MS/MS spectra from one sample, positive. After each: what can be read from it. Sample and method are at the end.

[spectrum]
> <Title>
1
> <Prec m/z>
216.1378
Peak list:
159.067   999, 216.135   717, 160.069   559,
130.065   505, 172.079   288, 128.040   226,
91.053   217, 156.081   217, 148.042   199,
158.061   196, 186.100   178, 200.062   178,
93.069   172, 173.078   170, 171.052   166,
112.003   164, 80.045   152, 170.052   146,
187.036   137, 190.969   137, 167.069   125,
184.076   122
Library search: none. No confident formula. Small ions: 130.065 C9H8N+. Commonly read as 130.065 (indole methylene), though other structures fit. Elutes at 4.5 min.

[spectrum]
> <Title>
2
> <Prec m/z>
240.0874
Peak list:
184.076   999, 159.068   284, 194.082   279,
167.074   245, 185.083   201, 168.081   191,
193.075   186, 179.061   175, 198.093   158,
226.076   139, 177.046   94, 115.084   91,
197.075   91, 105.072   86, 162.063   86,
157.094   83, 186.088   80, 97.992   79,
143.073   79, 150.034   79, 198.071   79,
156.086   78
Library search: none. No confident formula. Neutral losses: CH2O2 to 194.082. Elutes at 5.3 min.

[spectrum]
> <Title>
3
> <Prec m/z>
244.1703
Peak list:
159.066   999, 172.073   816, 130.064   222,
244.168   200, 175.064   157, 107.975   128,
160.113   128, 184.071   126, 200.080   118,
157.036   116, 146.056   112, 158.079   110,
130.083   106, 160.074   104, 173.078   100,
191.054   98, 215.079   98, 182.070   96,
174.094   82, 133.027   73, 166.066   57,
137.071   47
Assigned ions: 160.113 C11H14N+, 160.074 C10H10NO+, 130.064 C9H8N+. Ion C16H22NO+, likely [M+H]+ of C16H21NO; structure open. Much of the strong signal is not assigned to this ion. Elutes at 5.7 min.

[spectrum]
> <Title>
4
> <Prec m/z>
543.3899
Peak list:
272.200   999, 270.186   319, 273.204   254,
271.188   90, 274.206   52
Main product ions: 272.200 C18H26NO+, 270.186 C18H24NO+. Tentative composition C36H51N2O2+. Estimated probability 0.76. Elutes at 6.2 min.

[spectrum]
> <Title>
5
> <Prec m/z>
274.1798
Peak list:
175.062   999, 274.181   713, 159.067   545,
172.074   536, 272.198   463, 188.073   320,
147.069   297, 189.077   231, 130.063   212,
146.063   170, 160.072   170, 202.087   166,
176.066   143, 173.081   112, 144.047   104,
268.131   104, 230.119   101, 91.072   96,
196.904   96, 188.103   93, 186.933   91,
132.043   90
Tentative composition C17H24NO2+. This spectrum alone may not be enough to confirm it. Elutes at 6.5 min.

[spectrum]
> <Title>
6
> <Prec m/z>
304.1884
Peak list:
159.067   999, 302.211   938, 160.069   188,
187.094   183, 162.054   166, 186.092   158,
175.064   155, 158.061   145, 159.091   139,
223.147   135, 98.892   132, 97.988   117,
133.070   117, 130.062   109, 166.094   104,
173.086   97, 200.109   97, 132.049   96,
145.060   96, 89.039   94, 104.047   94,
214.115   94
Tentative composition C18H26NO3+. A better scan would help confirm this. Elutes at 6.6 min.

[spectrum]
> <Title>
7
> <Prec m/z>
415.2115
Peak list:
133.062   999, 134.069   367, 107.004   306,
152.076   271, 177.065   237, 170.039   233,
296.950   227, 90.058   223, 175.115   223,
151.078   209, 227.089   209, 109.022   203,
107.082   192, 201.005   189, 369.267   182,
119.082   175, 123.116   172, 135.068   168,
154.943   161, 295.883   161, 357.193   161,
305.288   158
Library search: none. No confident formula. Small ions: 123.116 C9H15+. Elutes at 6.7 min.

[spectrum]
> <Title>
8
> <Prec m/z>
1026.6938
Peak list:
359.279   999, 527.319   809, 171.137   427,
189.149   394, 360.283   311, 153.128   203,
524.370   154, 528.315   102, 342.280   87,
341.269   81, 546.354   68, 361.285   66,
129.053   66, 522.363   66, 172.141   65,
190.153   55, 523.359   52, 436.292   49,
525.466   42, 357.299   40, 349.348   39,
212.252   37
Tentative composition C52H100NO18+. Another ion of the same compound would help confirm this. Estimated probability 0.80. Elutes at 7.4 min.

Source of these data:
Study organism: Homo sapiens
MS platform: maXis
Preparation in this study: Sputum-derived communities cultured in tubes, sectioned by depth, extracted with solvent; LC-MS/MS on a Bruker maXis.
Run details: material: sputum culture section; treatment: untreated
Dataset: 3D WinCF Tubes
